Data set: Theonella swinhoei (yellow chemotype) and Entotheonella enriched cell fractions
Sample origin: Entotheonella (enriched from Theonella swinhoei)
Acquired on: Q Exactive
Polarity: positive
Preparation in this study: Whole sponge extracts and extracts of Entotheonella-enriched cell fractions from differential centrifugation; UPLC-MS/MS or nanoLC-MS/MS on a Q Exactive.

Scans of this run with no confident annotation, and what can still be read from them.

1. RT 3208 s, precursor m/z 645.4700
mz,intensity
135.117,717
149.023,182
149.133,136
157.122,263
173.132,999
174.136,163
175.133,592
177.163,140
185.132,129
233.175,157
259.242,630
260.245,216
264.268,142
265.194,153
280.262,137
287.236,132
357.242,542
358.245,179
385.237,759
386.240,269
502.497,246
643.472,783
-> Fragments with one fitting formula: 149.133 C11H17+, 135.117 C10H15+.

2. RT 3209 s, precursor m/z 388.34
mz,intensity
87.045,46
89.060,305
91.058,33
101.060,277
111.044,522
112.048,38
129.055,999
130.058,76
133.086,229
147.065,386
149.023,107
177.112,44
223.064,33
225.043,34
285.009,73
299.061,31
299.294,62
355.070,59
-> Fragments with one fitting formula: 129.055 C6H9O3+, 111.044 C6H7O2+, 101.060 C5H9O2+, 89.060 C4H9O2+.

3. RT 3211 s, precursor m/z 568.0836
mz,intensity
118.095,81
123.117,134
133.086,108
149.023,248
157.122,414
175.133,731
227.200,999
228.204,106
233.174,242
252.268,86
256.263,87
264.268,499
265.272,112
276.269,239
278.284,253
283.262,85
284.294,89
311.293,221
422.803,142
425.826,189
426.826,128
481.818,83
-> Fragments with one fitting formula: 123.117 C9H15+.

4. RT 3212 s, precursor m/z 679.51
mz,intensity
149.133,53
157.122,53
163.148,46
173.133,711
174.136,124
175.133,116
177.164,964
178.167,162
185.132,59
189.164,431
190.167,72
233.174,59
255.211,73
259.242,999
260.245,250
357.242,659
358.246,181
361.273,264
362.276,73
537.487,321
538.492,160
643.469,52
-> Best ion formula, uncertain: C43H68NO5+. The selected precursor is its M+1 isotope peak.

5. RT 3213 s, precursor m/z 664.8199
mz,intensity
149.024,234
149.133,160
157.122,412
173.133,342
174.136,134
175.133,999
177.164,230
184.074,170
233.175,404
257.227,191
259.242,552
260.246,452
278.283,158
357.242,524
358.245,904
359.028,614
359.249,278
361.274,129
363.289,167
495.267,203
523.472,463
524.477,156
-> Fragments with one fitting formula: 173.133 C13H17+, 149.133 C11H17+.

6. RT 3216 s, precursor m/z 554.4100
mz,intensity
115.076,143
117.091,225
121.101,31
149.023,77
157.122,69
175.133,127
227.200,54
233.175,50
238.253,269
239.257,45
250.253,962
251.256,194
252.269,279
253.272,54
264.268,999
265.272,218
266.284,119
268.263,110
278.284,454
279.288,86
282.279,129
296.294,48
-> Fragments with one fitting formula: 117.091 C6H13O2+, 115.076 C6H11O2+.

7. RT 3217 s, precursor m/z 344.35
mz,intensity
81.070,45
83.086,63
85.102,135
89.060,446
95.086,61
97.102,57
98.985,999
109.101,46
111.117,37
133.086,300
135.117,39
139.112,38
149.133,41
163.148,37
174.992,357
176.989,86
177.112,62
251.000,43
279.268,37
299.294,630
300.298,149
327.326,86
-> Fragments with one fitting formula: 97.102 C7H13+, 95.086 C7H11+, 89.060 C4H9O2+, 85.102 C6H13+, 83.086 C6H11+.

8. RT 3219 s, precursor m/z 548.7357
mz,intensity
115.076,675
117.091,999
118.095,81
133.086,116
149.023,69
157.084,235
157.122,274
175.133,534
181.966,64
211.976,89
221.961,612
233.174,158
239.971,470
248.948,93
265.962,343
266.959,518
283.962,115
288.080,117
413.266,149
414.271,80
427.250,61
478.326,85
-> Fragments with one fitting formula: 117.091 C6H13O2+, 115.076 C6H11O2+.

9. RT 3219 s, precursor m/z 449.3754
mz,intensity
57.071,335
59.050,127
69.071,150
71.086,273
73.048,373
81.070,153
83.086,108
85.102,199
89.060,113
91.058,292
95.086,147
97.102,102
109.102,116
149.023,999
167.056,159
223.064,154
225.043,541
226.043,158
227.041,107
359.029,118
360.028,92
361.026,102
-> Fragments with one fitting formula: 109.102 C8H13+, 97.102 C7H13+, 95.086 C7H11+, 89.060 C4H9O2+, 85.102 C6H13+, 83.086 C6H11+, 81.070 C6H9+, 71.086 C5H11+, 69.071 C5H9+, 59.050 C3H7O+.

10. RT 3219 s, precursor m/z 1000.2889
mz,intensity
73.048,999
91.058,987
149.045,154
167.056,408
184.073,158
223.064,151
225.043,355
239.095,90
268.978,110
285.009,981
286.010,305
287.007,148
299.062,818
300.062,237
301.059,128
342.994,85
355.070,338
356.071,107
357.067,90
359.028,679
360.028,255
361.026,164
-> Reads as siloxane background ion. Estimated probability 0.95.

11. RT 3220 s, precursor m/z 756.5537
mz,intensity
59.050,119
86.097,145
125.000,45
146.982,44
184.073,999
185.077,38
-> Fragments with one fitting formula: 86.097 C5H12N+, 59.050 C3H7O+.

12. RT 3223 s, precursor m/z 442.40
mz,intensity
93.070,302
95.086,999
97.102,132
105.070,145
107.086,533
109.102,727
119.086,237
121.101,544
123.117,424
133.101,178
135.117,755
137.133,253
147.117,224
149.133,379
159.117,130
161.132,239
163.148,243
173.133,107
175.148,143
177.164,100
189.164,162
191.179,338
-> Fragments with one fitting formula: 149.133 C11H17+, 137.133 C10H17+, 135.117 C10H15+, 123.117 C9H15+, 121.101 C9H13+, 119.086 C9H11+, 109.102 C8H13+, 107.086 C8H11+, 105.070 C8H9+, 97.102 C7H13+, 95.086 C7H11+, 93.070 C7H9+.

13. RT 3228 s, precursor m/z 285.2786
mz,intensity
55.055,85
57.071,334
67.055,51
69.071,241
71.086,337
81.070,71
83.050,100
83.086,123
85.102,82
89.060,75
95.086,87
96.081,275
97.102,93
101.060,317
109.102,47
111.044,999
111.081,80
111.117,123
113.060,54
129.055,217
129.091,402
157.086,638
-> Fragments with one fitting formula: 129.091 C7H13O2+, 111.117 C8H15+, 101.060 C5H9O2+, 97.102 C7H13+, 89.060 C4H9O2+, 85.102 C6H13+, 83.086 C6H11+, 83.050 C5H7O+, 81.070 C6H9+, 71.086 C5H11+, 69.071 C5H9+, 67.055 C5H7+, 57.071 C4H9+.

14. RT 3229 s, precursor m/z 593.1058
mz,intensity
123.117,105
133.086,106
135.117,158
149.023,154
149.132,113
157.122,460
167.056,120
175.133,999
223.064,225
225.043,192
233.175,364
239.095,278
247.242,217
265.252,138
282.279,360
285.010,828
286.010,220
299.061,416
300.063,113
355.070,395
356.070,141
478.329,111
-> Reads as siloxane background ion. Estimated probability 0.95.

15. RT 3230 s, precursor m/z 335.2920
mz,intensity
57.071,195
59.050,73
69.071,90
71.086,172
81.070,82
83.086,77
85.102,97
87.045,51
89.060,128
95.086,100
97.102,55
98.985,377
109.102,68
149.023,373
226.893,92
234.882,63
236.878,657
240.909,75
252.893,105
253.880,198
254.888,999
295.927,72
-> Fragments with one fitting formula: 109.102 C8H13+, 97.102 C7H13+, 95.086 C7H11+, 89.060 C4H9O2+, 87.045 C4H7O2+, 85.102 C6H13+, 83.086 C6H11+, 81.070 C6H9+, 71.086 C5H11+, 69.071 C5H9+, 59.050 C3H7O+, 57.071 C4H9+.

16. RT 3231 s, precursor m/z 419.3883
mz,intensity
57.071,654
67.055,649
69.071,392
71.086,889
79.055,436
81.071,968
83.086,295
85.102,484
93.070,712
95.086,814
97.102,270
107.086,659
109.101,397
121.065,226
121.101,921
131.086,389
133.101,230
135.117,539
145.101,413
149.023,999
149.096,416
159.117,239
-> Fragments with one fitting formula: 135.117 C10H15+, 131.086 C10H11+, 121.101 C9H13+, 109.101 C8H13+, 107.086 C8H11+, 97.102 C7H13+, 95.086 C7H11+, 93.070 C7H9+, 85.102 C6H13+, 83.086 C6H11+, 81.071 C6H9+, 79.055 C6H7+, 71.086 C5H11+, 69.071 C5H9+, 67.055 C5H7+.

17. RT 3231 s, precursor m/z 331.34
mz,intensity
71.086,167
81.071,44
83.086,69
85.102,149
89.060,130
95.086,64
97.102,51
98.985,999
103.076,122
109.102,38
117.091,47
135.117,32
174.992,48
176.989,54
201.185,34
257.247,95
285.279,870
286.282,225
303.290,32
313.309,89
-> Fragments with one fitting formula: 103.076 C5H11O2+, 97.102 C7H13+, 95.086 C7H11+, 89.060 C4H9O2+, 85.102 C6H13+, 83.086 C6H11+, 71.086 C5H11+.

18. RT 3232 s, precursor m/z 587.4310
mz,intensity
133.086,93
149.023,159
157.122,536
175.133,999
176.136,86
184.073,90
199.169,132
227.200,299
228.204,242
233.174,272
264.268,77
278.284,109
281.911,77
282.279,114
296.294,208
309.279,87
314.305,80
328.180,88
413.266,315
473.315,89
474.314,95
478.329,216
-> Not annotated.

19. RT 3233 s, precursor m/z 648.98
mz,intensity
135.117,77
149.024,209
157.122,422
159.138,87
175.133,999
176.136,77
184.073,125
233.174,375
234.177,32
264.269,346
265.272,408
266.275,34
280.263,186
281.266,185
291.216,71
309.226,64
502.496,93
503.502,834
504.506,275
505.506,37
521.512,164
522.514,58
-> Fragments with one fitting formula: 159.138 C9H19O2+, 135.117 C10H15+.

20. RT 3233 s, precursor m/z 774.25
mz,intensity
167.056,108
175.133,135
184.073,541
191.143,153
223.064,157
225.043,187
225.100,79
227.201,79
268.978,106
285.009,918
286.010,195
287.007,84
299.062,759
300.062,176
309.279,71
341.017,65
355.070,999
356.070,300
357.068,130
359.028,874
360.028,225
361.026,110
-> Reads as siloxane background ion. Estimated probability 0.95.

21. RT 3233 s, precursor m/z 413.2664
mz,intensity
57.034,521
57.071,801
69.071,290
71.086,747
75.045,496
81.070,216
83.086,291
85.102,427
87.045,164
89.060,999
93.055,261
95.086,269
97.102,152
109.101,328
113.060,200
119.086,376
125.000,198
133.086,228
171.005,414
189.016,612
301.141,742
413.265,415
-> Fragments with one fitting formula: 119.086 C9H11+, 113.060 C6H9O2+, 109.101 C8H13+, 97.102 C7H13+, 95.086 C7H11+, 93.055 C3H9O3+, 89.060 C4H9O2+, 87.045 C4H7O2+, 85.102 C6H13+, 83.086 C6H11+, 81.070 C6H9+, 75.045 C3H7O2+, 71.086 C5H11+, 69.071 C5H9+, 57.071 C4H9+. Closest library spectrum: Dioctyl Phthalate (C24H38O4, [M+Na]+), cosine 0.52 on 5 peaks; too weak to name it.

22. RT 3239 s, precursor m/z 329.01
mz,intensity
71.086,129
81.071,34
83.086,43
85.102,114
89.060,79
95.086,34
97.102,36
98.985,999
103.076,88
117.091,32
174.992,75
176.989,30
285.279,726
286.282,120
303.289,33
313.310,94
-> Fragments with one fitting formula: 103.076 C5H11O2+, 89.060 C4H9O2+, 85.102 C6H13+, 71.086 C5H11+.
